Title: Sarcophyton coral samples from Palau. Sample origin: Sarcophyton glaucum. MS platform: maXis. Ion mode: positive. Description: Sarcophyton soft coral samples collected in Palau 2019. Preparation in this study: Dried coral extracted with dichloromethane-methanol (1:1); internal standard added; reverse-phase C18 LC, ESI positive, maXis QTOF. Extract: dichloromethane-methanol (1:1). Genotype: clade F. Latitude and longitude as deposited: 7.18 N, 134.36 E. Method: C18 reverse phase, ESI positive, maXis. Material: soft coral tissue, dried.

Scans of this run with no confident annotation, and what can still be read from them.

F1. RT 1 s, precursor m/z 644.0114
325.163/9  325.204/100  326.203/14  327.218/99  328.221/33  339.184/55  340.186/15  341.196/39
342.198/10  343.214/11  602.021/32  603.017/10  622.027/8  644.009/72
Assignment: Reads as inorganic or metal-containing ion. This scan alone may not settle the call.

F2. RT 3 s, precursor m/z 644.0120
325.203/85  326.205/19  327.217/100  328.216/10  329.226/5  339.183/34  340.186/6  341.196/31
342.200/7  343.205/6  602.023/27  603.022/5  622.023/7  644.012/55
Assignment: Reads as inorganic or metal-containing ion. This scan alone may not settle the call.

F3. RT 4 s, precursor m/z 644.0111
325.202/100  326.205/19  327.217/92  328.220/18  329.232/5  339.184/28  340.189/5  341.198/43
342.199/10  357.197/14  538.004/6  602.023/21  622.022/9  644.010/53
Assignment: Reads as inorganic or metal-containing ion. This scan alone may not settle the call.

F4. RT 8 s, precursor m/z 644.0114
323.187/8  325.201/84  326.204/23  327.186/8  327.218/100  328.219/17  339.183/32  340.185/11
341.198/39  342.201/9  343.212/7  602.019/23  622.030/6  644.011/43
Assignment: Reads as inorganic or metal-containing ion. This scan alone may not settle the call.

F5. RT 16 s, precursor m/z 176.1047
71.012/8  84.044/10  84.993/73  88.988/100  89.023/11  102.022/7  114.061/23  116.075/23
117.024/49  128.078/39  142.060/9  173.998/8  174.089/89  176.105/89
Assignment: Low-mass fragments fit 89.023 C3H5O3+, 84.044 C4H6NO+.

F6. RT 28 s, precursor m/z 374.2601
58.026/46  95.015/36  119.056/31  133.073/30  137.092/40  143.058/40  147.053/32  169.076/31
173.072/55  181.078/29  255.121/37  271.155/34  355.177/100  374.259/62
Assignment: Not annotated.

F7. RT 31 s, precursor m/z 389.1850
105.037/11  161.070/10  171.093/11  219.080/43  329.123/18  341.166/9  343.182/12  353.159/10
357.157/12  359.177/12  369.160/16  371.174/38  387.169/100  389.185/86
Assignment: Neutral losses: H2O to 371.174.

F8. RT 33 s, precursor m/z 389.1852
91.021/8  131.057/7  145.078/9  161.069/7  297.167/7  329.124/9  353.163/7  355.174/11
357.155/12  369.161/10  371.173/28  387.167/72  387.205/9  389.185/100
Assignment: Neutral losses: H2O to 371.173.

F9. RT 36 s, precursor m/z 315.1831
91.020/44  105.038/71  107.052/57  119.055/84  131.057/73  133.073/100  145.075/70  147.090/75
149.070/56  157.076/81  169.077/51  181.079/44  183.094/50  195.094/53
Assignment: Low-mass fragments fit 157.076 C10H9N2+.

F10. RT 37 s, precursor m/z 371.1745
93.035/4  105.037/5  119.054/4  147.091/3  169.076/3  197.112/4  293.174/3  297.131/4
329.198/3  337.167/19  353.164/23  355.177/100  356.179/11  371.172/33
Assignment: Neutral losses: H2O to 353.164. Candidate ion formulas, none certain: C15H31O8S+, score 0.19.

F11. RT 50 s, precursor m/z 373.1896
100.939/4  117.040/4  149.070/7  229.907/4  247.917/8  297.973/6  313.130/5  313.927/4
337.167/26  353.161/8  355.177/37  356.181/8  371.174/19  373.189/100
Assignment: Neutral losses: 2 H2O to 337.167. Candidate ion formulas, none certain: C18H30ClN2O4+, score 0.13.

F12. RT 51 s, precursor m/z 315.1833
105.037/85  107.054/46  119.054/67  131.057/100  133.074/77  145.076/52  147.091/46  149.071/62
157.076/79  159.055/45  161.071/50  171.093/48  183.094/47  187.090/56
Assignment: Low-mass fragments fit 157.076 C10H9N2+, 145.076 C9H9N2+.

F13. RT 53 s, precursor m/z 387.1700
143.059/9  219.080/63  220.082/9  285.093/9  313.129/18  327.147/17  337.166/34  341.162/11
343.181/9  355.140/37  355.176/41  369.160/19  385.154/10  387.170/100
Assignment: Best ion formula, uncertain: C24H23N2O3+. This scan alone may not settle the call.

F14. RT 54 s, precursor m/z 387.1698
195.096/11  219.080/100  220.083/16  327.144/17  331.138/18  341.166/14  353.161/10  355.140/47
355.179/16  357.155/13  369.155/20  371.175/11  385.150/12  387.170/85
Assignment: Best ion formula, uncertain: C24H23N2O3+. This scan alone may not settle the call.

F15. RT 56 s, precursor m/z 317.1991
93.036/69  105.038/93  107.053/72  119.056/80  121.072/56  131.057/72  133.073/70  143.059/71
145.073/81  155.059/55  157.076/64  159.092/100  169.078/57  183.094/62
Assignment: Low-mass fragments fit 157.076 C10H9N2+.

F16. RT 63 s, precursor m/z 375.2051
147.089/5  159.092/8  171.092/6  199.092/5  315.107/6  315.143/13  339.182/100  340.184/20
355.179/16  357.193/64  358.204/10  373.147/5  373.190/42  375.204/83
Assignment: Neutral losses: H2O to 357.193, 2 H2O to 339.182. Candidate ion formulas, none certain: C17H32N2O5P+, score 0.13.

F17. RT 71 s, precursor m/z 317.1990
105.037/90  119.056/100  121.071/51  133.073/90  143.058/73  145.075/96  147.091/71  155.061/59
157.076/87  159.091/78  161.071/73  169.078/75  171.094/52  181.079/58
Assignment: Low-mass fragments fit 157.076 C10H9N2+, 155.061 C10H7N2+.

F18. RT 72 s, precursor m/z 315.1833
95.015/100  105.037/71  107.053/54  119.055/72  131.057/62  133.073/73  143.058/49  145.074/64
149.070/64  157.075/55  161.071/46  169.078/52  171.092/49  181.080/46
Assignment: Low-mass fragments fit 171.092 C11H11N2+.

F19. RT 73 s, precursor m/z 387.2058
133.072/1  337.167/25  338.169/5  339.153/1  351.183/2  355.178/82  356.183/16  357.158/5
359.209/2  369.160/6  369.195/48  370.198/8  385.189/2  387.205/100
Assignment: Neutral losses: H2O to 369.195, CH4O to 355.178.

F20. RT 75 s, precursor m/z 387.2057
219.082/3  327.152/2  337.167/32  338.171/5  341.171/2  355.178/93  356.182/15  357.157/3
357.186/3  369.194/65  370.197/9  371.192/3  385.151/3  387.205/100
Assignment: Neutral losses: H2O to 369.194, CH4O to 355.178. Candidate ion formulas, none certain: C16H35O8S+, score 0.10.

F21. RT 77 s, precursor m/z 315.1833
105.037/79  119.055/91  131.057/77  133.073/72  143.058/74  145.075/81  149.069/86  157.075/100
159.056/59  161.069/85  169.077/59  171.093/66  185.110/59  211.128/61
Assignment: Low-mass fragments fit 169.077 C11H9N2+.

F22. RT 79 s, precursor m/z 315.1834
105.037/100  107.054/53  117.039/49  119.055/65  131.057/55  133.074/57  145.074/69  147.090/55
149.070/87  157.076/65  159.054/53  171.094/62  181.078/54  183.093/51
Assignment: Low-mass fragments fit 157.076 C10H9N2+.

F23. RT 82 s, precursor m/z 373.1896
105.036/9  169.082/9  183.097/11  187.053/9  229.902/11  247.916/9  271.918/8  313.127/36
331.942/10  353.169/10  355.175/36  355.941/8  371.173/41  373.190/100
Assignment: Unassigned.

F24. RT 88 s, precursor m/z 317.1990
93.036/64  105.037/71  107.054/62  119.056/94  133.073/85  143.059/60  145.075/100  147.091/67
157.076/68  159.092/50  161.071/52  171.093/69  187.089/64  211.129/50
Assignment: Low-mass fragments fit 157.076 C10H9N2+.

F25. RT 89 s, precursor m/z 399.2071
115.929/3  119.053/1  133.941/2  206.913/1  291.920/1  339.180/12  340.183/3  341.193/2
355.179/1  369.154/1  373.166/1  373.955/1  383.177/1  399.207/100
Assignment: Best ion formula, uncertain: C26H27N2O2+. This scan alone may not settle the call.

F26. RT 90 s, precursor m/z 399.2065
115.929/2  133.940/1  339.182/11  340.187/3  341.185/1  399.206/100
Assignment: Best ion formula, uncertain: C26H27N2O2+. This scan alone may not settle the call.

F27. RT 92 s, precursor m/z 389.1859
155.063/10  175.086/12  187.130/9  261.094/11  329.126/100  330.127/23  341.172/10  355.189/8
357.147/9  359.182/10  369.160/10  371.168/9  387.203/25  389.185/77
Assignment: Best ion formula, uncertain: C19H26ClN6O+.

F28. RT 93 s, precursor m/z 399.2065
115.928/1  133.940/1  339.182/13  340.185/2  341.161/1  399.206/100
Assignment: Best ion formula, uncertain: C26H27N2O2+. This scan alone may not settle the call.

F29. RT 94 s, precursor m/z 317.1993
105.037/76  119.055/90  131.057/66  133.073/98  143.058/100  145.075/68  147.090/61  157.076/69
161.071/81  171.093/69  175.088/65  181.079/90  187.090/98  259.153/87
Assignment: Low-mass fragments fit 157.076 C10H9N2+.
